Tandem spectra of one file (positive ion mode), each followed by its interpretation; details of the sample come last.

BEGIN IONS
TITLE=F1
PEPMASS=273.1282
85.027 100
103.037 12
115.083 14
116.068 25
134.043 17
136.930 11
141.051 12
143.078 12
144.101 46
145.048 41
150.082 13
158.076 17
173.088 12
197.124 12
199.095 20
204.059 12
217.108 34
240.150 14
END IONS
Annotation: Formula: undetermined. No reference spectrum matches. RT = 190 s

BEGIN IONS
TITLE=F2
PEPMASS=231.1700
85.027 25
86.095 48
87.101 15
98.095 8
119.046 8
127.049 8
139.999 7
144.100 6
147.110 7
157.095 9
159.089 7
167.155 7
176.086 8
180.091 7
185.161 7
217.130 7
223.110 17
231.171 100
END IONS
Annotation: By mass alone: 98.095 C6H12N+, 86.095 C5H12N+. Commonly read as 86.095 (leucine or isoleucine immonium), though other structures fit. Formula: undetermined. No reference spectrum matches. RT = 191 s

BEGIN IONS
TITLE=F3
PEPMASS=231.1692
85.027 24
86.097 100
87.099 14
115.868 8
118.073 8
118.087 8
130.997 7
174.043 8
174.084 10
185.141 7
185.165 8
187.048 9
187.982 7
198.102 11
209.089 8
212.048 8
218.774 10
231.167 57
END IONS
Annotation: By mass alone: 118.087 C5H12NO2+, 86.097 C5H12N+, 85.027 C4H5O2+. Commonly read as 86.097 (leucine or isoleucine immonium), though other structures fit. Formula candidates: C11H23N2O3+ (score 0.39, explains 35%). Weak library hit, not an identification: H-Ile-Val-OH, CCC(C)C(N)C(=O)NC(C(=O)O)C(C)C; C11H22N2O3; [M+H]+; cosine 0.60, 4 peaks. RT = 192 s

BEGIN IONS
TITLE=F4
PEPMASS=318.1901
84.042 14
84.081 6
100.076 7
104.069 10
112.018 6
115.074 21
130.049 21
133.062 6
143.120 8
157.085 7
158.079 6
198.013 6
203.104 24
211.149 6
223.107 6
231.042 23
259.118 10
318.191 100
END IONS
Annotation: By mass alone: 130.049 C5H8NO3+, 100.076 C5H10NO+, 84.081 C5H10N+. Commonly read as 84.081 (lysine or pipecolate immonium), though other structures fit. Formula: undetermined. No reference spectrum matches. RT = 193 s

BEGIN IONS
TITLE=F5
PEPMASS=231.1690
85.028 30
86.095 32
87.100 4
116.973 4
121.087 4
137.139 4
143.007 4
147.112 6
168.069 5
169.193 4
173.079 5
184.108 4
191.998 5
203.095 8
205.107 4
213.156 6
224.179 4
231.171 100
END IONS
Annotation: Likely formula C11H22N2O3 ([M+H]+, ion C11H23N2O3+). Likely class: Carboxylic acids and derivatives. (p = 0.79). RT = 194 s.
Assigned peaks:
85.028 C4H5O2+ (C7H18N2O lost)
86.095 C5H12N+ (C6H11NO3 lost)
121.087 C8H11N+•
147.112 C6H15N2O2+ (C5H8O lost)
231.171 precursor

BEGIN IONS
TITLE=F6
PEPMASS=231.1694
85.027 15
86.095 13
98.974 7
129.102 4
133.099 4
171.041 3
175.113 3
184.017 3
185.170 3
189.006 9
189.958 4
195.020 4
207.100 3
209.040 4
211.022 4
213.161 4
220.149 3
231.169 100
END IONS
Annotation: Tentative composition C11H23N2O3+. RT = 194 s

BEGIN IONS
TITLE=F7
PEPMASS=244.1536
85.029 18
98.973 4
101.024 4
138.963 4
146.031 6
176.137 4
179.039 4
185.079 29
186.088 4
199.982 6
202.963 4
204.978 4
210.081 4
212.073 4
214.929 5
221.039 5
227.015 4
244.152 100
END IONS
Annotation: Tentative composition C12H22NO4+. RT = 195 s

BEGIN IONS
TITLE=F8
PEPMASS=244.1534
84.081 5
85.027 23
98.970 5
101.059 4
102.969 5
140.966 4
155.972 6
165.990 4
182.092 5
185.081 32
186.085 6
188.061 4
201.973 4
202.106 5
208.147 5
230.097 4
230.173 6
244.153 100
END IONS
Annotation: Tentative composition C12H22NO4+. RT = 196 s

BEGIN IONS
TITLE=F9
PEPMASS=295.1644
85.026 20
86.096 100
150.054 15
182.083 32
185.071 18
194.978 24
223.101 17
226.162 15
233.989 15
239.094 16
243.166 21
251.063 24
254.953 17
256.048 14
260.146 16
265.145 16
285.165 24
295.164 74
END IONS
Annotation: Tentative composition C15H23N2O4+. Much of the strong signal is not assigned to this ion. RT = 196 s

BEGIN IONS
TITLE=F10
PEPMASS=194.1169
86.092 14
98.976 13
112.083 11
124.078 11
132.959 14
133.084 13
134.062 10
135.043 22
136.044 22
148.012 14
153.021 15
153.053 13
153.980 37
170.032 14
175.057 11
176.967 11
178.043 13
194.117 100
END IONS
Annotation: Tentative composition C11H16NO2+. Much of the strong signal is not assigned to this ion. RT = 196 s

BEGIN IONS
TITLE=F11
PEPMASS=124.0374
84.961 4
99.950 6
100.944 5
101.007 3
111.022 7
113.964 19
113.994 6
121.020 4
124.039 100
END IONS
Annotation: Likely inorganic or metal-containing ion. A better scan would help confirm this. (p = 0.71). RT = 196 s

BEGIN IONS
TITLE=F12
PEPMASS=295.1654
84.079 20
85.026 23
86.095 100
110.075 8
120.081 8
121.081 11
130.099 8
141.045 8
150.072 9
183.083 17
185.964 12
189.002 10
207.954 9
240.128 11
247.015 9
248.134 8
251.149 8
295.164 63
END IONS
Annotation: [M+H]+ of C15H22N2O4; a weak lead is H-Leu-Tyr-OH, CC(C)CC(N)C(=O)NC(Cc1ccc(O)cc1)C(=O)O or something close to it. A better scan would help confirm this. (p = 0.54). RT = 197 s.
Candidates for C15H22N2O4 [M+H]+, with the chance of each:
H-Leu-Tyr-OH, CC(C)CC(N)C(=O)NC(Cc1ccc(O)cc1)C(=O)O (30%)
Ile-Tyr, CCC(C)C(N)C(=O)NC(Cc1ccc(O)cc1)C(=O)O (21%)
not listed (49%)
Assigned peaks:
86.095 C5H12N+
141.045 C9H5N2+ (C6H18O4 lost)
295.164 precursor

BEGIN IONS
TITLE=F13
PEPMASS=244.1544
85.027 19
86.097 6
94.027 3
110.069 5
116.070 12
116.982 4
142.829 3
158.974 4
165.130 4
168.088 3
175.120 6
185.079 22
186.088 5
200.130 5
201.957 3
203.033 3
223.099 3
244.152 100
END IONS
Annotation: Tentative composition C12H22NO4+. RT = 198 s

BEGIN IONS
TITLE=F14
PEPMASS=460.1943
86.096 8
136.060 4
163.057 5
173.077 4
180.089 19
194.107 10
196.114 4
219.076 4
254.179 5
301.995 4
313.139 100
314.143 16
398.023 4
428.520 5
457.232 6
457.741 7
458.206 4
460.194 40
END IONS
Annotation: [M+H]+ of C20H25N7O6; best candidate, uncertain: 5-methyltetrahydrofolic acid, CN1c2c(nc(N)[nH]c2=O)NCC1CNc1ccc(C(=O)NC(CCC(=O)O)C(=O)O)cc1. Likely class: Carboxylic acids and derivatives. (p = 0.56). RT = 199 s.
Candidates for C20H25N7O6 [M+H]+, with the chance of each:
5-methyltetrahydrofolic acid, CN1c2c(nc(N)[nH]c2=O)NCC1CNc1ccc(C(=O)NC(CCC(=O)O)C(=O)O)cc1 (56%)
Nc1nc2c(c(=O)[nH]1)NC(CCNc1ccc(C(=O)NC(CCC(=O)O)C(=O)O)cc1)CN2 (17%)
not listed (27%)
Assigned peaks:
86.096 C5H12N+
180.089 C9H12N2O2+•
219.076 C11H11N2O3+
460.194 precursor

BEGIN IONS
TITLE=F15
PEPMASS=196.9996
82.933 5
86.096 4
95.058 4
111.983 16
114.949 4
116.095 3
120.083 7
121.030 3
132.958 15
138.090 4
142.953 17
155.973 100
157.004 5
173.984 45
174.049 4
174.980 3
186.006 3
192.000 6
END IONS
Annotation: Likely inorganic or metal-containing ion. (p = 0.80). RT = 199 s

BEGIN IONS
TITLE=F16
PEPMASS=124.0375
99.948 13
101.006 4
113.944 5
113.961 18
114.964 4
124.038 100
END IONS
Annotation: Likely inorganic or metal-containing ion. A better scan would help confirm this. (p = 0.67). RT = 199 s

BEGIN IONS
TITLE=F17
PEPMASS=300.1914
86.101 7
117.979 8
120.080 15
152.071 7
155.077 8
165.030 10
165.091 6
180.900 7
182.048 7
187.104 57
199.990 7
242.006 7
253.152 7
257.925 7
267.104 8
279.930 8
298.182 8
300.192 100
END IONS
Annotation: Composition C14H26N3O4+; not identified further. A better scan would help confirm this. RT = 200 s

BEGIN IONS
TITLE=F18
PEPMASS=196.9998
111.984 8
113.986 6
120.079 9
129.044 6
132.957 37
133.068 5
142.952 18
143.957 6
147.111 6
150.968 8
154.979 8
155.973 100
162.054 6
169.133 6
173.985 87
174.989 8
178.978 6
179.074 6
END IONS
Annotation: Likely inorganic or metal-containing ion. (p = 0.80). RT = 200 s

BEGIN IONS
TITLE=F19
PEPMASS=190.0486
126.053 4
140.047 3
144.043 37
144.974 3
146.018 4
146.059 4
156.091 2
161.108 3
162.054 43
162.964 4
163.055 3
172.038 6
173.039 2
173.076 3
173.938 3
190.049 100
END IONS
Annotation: Likely formula C10H7NO3 ([M+H]+, ion C10H8NO3+). A better scan would help confirm this. (p = 0.91). RT = 205 s.
Assigned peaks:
146.059 C9H8NO+ (CO2 lost)
162.054 C9H8NO2+ (CO lost)
172.038 C10H6NO2+ (H2O lost)
190.049 precursor

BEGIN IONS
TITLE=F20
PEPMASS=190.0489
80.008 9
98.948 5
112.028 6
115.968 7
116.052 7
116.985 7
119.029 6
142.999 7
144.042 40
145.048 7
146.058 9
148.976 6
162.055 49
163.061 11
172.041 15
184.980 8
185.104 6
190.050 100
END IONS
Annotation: Likely formula C10H7NO3 ([M+H]+, ion C10H8NO3+). RT = 207 s

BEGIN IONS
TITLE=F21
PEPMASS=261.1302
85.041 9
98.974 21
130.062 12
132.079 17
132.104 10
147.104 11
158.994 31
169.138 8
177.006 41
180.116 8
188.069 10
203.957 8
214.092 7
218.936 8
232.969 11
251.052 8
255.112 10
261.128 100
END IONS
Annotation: By mass alone: 132.079 C9H10N+. Formula: undetermined. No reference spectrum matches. RT = 207 s

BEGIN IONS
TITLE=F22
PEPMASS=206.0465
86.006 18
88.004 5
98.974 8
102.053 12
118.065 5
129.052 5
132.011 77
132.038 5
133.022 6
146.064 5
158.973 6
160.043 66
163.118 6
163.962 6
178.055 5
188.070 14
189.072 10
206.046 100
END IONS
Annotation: Likely formula C7H11NO4S ([M+H]+, ion C7H12NO4S+). Likely class: Carboxylic acids and derivatives. (p = 0.89). RT = 207 s.
Candidates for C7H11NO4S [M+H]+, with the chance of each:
2-ethoxycarbonyl-1,3-thiazolidine-4-carboxylic acid, CCOC(=O)C1NC(C(=O)O)CS1 (18%)
CC(C(=O)O)C1NC(C(=O)O)CS1 (in silico) (9%)
not listed (73%)
Assigned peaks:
86.006 C3H4NS+ (C4H8O4 lost)
98.974 H3O4S+ (C7H9N lost)
132.011 C4H6NO2S+ (C3H6O2 lost)
160.043 C6H10NO2S+ (CH2O2 lost)
206.046 precursor

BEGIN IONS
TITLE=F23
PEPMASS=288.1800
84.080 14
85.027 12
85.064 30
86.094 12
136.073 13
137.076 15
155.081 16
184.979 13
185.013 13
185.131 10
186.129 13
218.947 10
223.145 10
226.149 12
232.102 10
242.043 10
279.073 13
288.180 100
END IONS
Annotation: Tentative composition C14H26NO5+. A better scan would help confirm this. RT = 208 s

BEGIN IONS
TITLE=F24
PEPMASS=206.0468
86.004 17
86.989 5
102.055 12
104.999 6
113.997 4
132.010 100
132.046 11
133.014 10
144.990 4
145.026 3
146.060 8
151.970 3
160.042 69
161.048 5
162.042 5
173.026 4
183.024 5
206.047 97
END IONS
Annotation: Likely formula C7H11NO4S ([M+H]+, ion C7H12NO4S+). RT = 209 s

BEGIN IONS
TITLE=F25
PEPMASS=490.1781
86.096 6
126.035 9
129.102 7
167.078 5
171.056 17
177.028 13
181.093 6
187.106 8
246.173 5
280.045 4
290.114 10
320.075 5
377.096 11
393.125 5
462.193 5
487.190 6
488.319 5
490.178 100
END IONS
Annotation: By mass alone: 129.102 C6H13N2O+, 86.096 C5H12N+. Commonly read as 86.096 (leucine or isoleucine immonium), though other structures fit. Formula: undetermined. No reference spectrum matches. RT = 210 s

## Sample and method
Sample origin: Mus musculus
MS platform: maXis
Study: CalTech murine model autism study
